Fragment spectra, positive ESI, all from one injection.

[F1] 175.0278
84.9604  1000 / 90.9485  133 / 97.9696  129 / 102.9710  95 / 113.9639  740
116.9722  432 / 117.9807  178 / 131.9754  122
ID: Likely inorganic or metal-containing ion. Confidence 0.80. It comes off at 9.5 min.

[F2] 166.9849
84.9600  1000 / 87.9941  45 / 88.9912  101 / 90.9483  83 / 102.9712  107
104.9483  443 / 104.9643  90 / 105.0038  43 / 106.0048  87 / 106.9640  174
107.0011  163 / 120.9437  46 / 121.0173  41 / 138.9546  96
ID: Likely inorganic or metal-containing ion. Confidence 0.80. It comes off at 9.5 min.

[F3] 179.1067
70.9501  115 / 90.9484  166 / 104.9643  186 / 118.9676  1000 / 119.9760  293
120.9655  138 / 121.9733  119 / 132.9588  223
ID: Ion formula C11H15O2+; adduct and structure open. This scan alone may not settle the call. Some main peaks are unassigned, so the spectrum may be mixed. It comes off at 9.4 min.

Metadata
MS platform: Thermo Fusion
Material: metabolite standards
Run type: standard
Title: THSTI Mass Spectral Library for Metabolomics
